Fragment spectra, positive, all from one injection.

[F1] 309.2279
57.0340 7 C3H5O+
59.0496 100 C3H7O+
85.0650 6 C5H9O+
99.0441 7 C5H7O2+
107.0857 8 C8H11+
117.0912 17 C6H13O2+
123.0806 10 C8H11O+
125.0965 8 C8H13O+
126.0528 7
126.0916 9
153.0409 7
154.0865 7
166.0865 10
184.1699 8
206.1519 7
209.1177 6
247.1444 13
251.2094 9
Result: C15H33O6+; most likely C15H32O6 as [M+H]+. No structure assigned. It comes off at 188 s.
Structure candidates for C15H32O6 [M+H]+, most likely first: 30% PPG (5), CC(O)COC(C)COC(C)COC(C)COC(C)CO | 7% CC(O)COC(C)COCC(C)OCC(C)OCC(C)O | 6% 2-[2-(2-hydroxypropoxy)propoxy]-7-methyloctane-1,5,7-triol, CC(O)COC(C)COC(CO)CCC(O)CC(C)(C)O | 57% something else

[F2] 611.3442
55.0548 9 C4H7+
83.0857 9 C6H11+
98.0602 16 C5H8NO+
124.0762 20 C7H10NO+
126.0916 9 C7H12NO+
142.0867 10 C7H12NO2+
166.0865 36 C9H12NO2+
178.0863 6 C10H12NO2+
180.1023 35 C10H14NO2+
182.0815 13 C9H12NO3+
184.0737 15
286.1638 5
345.1812 100 C19H25N2O4+
346.1844 16
470.2652 21 C26H36N3O5+
471.2679 7
486.2606 18 C26H36N3O6+
611.3457 11 C33H47N4O7+ precursor
Result: C33H47N4O7+; most likely C33H46N4O7 as [M+H]+. No structure assigned. It comes off at 190 s.
Structure candidates for C33H46N4O7 [M+H]+, most likely first: 9% CCC1C(C=C2NC(Cc3[nH]c(CC4NC(=O)C(C(C)O)=C4C)c(C)c3CCC(=O)O)=C(CCC(=O)O)C2C)NC(=O)C1C | 7% CCC1C(CC2=NC(Cc3[nH]c(CC4NC(=O)C(CCO)=C4C)c(C)c3CCC(=O)O)C(CCC(=O)O)=C2C)NC(=O)C1C (in silico) | 4% CCC1=C(C)C(Cc2[nH]c(Cc3[nH]c(CC4NC(=O)C(C)C4CCO)c(C)c3CCC(=O)O)c(CCC(=O)O)c2C)NC1=O (in silico) | 80% something else

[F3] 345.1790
81.0701 23 C6H9+
99.0442 55 C5H7O2+
107.0857 28 C8H11+
125.0965 24 C8H13O+
127.0757 63 C7H11O2+
137.0601 27 C8H9O2+
143.1070 29 C8H15O2+
153.0913 33 C9H13O2+
175.1484 31 C13H19+
190.0843 34 C9H13NNaO2+
193.1592 31 C13H21O+
275.2006 29
293.1749 33 C17H25O4+
293.2113 34
327.1681 100 C17H24N2NaO3+
328.1717 26
329.1962 26
345.1785 75 C17H26N2NaO4+ precursor
Result: Best ion formula, uncertain: C17H26N2NaO4+. This ion alone may not settle the call. It comes off at 190 s.

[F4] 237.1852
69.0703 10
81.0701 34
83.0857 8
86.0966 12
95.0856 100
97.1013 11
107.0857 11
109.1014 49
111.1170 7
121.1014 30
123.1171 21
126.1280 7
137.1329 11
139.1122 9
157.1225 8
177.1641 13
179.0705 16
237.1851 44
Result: Mass differences fit C2H4O2 to 177.1641. By mass alone: 157.1225 C9H17O2+, 139.1122 C9H15O+, 137.1329 C10H17+, 123.1171 C9H15+, 121.1014 C9H13+, 111.1170 C8H15+, 109.1014 C8H13+, 107.0857 C8H11+, 97.1013 C7H13+, 95.0856 C7H11+, 86.0966 C5H12N+, 83.0857 C6H11+, 81.0701 C6H9+, 69.0703 C5H9+. It comes off at 190 s.

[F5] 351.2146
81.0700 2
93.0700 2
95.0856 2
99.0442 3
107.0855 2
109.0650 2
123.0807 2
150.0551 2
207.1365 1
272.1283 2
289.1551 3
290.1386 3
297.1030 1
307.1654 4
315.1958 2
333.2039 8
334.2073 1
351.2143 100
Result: Mass differences fit H2O to 333.2039. By mass alone: 123.0807 C8H11O+, 109.0650 C7H9O+, 107.0855 C8H11+, 99.0442 C5H7O2+, 95.0856 C7H11+, 93.0700 C7H9+, 81.0700 C6H9+. It comes off at 191 s.

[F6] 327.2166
59.0497 100 C3H7O+
71.0495 10 C4H7O+
81.0701 9 C6H9+
83.0494 11 C5H7O+
85.0651 12 C5H9O+
93.0700 15 C7H9+
95.0493 9 C6H7O+
95.0857 10 C7H11+
97.0650 9 C6H9O+
99.0442 16 C5H7O2+
107.0857 26 C8H11+
109.0651 14 C7H9O+
121.1015 10 C9H13+
123.0808 8 C8H11O+
125.0965 25 C8H13O+
133.1017 11 C10H13+
143.1070 10 C8H15O2+
149.0965 10 C10H13O+
Result: C18H31O5+; most likely C18H30O5 as [M+H]+. No structure assigned. It comes off at 192 s.

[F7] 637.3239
271.1441 5 C16H19N2O2+
343.1654 32 C19H23N2O4+
344.1732 100 C19H24N2O4+•
345.1768 18
Result: C34H45N4O8+; most likely C17H22N2O4 as [2M+H]+. No structure assigned. This ion alone may not settle the call. It comes off at 193 s.

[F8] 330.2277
71.0495 19 C4H7O+
93.0700 24 C7H9+
95.0857 24 C7H11+
107.0857 28 C8H11+
109.1014 23 C8H13+
121.1014 24 C9H13+
125.0599 27 C7H9O2+
149.0599 41 C9H9O2+
149.1327 46 C11H17+
167.1070 17 C10H15O2+
167.1433 100 C11H19O+
195.1020 31
209.1173 22
213.1126 30 C11H17O4+
237.1125 21
259.1689 18 C17H23O2+
277.1800 64 C17H25O3+
295.1903 22 C17H27O4+
Result: C17H32NO5+; most likely C17H28O5 as [M+NH4]+. No structure assigned. It comes off at 194 s.

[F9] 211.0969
105.0336 56 C7H5O+
106.0370 4
149.0599 100 C9H9O2+
150.0632 10
Result: [M+H]+ of C11H14O4; a weak lead is 2-(2-Hydroxyethoxy)ethyl benzoate, O=C(OCCOCCO)c1ccccc1 or something close to it. Class: Benzene and substituted derivatives. It comes off at 195 s.
Structure candidates for C11H14O4 [M+H]+, most likely first: 44% 2-(2-Hydroxyethoxy)ethyl benzoate, O=C(OCCOCCO)c1ccccc1 | 56% something else

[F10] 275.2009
93.0700 33 C7H9+
95.0856 44 C7H11+
97.1013 26 C7H13+
99.0441 33 C5H7O2+
107.0856 32 C8H11+
109.1013 35 C8H13+
119.0858 36 C9H11+
123.0806 32 C8H11O+
125.0963 35 C8H13O+
135.0808 28 C9H11O+
137.0966 29 C9H13O+
149.0961 38 C10H13O+
155.1069 44 C9H15O2+
215.1280 100
234.0822 31
241.1438 33
259.1543 90
275.2011 21 C18H27O2+ precursor
Result: Best ion formula, uncertain: C18H27O2+. It comes off at 195 s.

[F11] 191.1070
105.0701 34 C8H9+
107.0856 28 C8H11+
110.0090 25
119.0859 29 C9H11+
121.1015 32 C9H13+
128.0195 100
131.0859 60 C10H11+
133.1015 98 C10H13+
135.0808 20 C9H11O+
135.1173 18 C10H15+
145.1015 57 C11H13+
147.1172 25 C11H15+
149.0965 19 C10H13O+
149.1329 19
163.1117 72 C11H15O+
173.0965 36 C12H13O+
173.1329 27
191.1071 94 C12H15O2+ precursor
Result: Composition C12H15O2+; not identified further. May be an in-source fragment. It comes off at 197 s.

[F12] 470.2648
55.0548 11 C4H7+
83.0857 16 C6H11+
126.0916 16 C7H12NO+
166.0865 18 C9H12NO2+
178.0865 5 C10H12NO2+
180.1022 10 C10H14NO2+
285.1601 5 C17H21N2O2+
345.1811 100 C19H25N2O4+
346.1844 22
470.2653 60 C26H36N3O5+ precursor
Result: Best ion formula, uncertain: C26H36N3O5+. May be an in-source fragment. It comes off at 197 s.

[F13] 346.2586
59.0496 54 C3H7O+
60.0449 29
71.0495 31 C4H7O+
85.0649 27 C5H9O+
93.0699 25 C7H9+
95.0856 40 C7H11+
97.1013 30 C7H13+
99.0442 27 C5H7O2+
107.0857 74 C8H11+
109.0650 28 C7H9O+
123.0808 30 C8H11O+
125.0600 27 C7H9O2+
125.0964 100 C8H13O+
127.0755 25 C7H11O2+
143.1070 68 C8H15O2+
275.2008 49 C18H27O2+
293.1748 31
293.2115 41 C18H29O3+
Result: Best ion formula, uncertain: C18H36NO5+. It comes off at 197 s.

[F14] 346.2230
59.0497 64 C3H7O+
71.0495 42 C4H7O+
81.0701 23 C6H9+
93.0700 23 C7H9+
95.0856 27 C7H11+
99.0443 25 C5H7O2+
107.0857 84 C8H11+
109.0651 23 C7H9O+
123.0808 40 C8H11O+
125.0965 100 C8H13O+
127.0758 24 C7H11O2+
133.1015 24 C10H13+
143.1071 63 C8H15O2+
155.1069 24 C9H15O2+
225.1123 23
275.2009 39
293.2114 40
311.1856 24 C17H27O5+
Result: Best ion formula, uncertain: C17H32NO6+. It comes off at 197 s.

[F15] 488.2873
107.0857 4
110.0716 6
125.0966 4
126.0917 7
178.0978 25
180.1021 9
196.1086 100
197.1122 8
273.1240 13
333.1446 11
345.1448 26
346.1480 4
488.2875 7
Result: By mass alone: 126.0917 C7H12NO+, 110.0716 C5H8N3+. Tentative formulas, best first: C25H38N5O5+, score 0.23. It comes off at 198 s.

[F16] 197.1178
55.0548 18 C4H7+
67.0547 9 C5H7+
81.0701 17 C6H9+
83.0857 43 C6H11+
85.0649 11 C5H9O+
91.0543 14 C7H7+
95.0857 11 C7H11+
105.0701 11 C8H9+
107.0855 13 C8H11+
108.0809 10
109.1014 16 C8H13+
121.1015 13 C9H13+
123.0807 12 C8H11O+
126.0916 100
133.1016 43 C10H13+
151.0394 11
151.1121 10 C10H15O+
179.1069 12 C11H15O2+
Result: Composition C11H17O3+; not identified further. It comes off at 200 s.

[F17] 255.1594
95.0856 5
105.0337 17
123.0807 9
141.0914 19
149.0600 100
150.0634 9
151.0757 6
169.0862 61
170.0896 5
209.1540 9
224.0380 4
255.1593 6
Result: C14H23O4+; most likely C14H22O4 as [M+H]+. No structure assigned. Much of the strong signal is not assigned to this ion. It comes off at 200 s.

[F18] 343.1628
89.0597 7
95.0856 7 C7H11+
99.0443 7 C5H7O2+
105.0336 6 C7H5O+
109.0648 6 C7H9O+
121.1015 6 C9H13+
123.0805 7 C8H11O+
125.0964 7 C8H13O+
127.0755 8 C7H11O2+
163.0754 9 C10H11O2+
163.1119 7 C11H15O+
183.1018 6 C10H15O3+
202.0841 7 C10H13NNaO2+
273.1848 6
291.1957 15
309.1695 9
315.1682 5 C16H24N2NaO3+
343.1628 100 C17H24N2NaO4+ precursor
Result: Best ion formula, uncertain: C17H24N2NaO4+. It comes off at 201 s.
Structure candidates for C17H24N2O4 [M+Na]+, most likely first: 19% COC(=O)C(Cc1ccccc1)NC(=O)C(CC(C)C)NC=O | 81% something else

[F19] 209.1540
83.0493 7 C5H7O+
93.0700 10 C7H9+
99.0442 19 C5H7O2+
99.0806 16 C6H11O+
105.0337 47 C7H5O+
107.0857 8 C8H11+
109.0650 10 C7H9O+
109.1014 18 C8H13+
121.1015 8 C9H13+
127.0756 7 C7H11O2+
133.1015 10 C10H13+
149.0600 100
149.0963 7 C10H13O+
149.1328 8 C11H17+
153.0912 14 C9H13O2+
165.1276 51 C11H17O+
191.1070 7
209.1540 27 C13H21O2+ precursor
Result: C13H21O2+; most likely C13H20O2 as [M+H]+. No structure assigned. It comes off at 201 s.

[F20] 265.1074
163.0755 7 C10H11O2+
165.0549 100 C9H9O3+
166.0579 7
192.1021 7
205.0862 14 C12H13O3+
223.0967 32 C12H15O4+
224.0999 4
253.1185 4
Result: C14H17O5+; most likely C14H16O5 as [M+H]+. No structure assigned. It comes off at 201 s.

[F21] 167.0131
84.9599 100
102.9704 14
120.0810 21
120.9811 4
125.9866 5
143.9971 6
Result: Reads as calcium adduct ion (CaC5H7N2O2+). It comes off at 202 s.

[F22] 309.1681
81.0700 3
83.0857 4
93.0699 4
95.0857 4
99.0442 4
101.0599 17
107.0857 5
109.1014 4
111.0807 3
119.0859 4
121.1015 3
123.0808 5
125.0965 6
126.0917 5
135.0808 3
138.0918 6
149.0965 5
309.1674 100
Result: By mass alone: 149.0965 C10H13O+, 138.0918 C8H12NO+, 135.0808 C9H11O+, 126.0917 C7H12NO+, 125.0965 C8H13O+, 123.0808 C8H11O+, 121.1015 C9H13+, 119.0859 C9H11+, 111.0807 C7H11O+, 109.1014 C8H13+, 107.0857 C8H11+, 101.0599 C5H9O2+, 99.0442 C5H7O2+, 95.0857 C7H11+, 93.0699 C7H9+, 83.0857 C6H11+, 81.0700 C6H9+. It comes off at 202 s.

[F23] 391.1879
57.0704 13 C4H9+
71.0859 15 C5H11+
83.0857 7 C6H11+
126.0915 10 C7H12NO+
149.0236 100 C8H5O3+
150.0268 8
167.0340 11 C8H7O4+
178.0867 7 C10H12NO2+
220.0971 23 C12H14NO3+
266.1025 21 C13H16NO5+
Result: Best ion formula, uncertain: C20H27N2O6+. It comes off at 203 s.

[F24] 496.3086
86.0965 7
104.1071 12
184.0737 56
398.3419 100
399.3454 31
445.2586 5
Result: By mass alone: 104.1071 C5H14NO+, 86.0965 C5H12N+. It comes off at 204 s.

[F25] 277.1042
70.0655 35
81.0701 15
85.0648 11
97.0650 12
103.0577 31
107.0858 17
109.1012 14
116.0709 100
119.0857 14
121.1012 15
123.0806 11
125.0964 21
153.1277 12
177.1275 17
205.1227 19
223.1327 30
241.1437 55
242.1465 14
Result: By mass alone: 153.1277 C10H17O+, 125.0964 C8H13O+, 123.0806 C8H11O+, 121.1012 C9H13+, 119.0857 C9H11+, 116.0709 C5H10NO2+, 109.1012 C8H13+, 107.0858 C8H11+, 97.0650 C6H9O+, 85.0648 C5H9O+, 81.0701 C6H9+, 70.0655 C4H8N+. Often a marker: 70.0655 (proline immonium); isomers are possible. It comes off at 204 s.

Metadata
Organism or sample type: Homo sapiens
MS platform: Q Exactive
Study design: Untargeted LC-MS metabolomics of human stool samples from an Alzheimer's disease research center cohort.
Material: stool
Study: U19 Stanford ADRC Samples
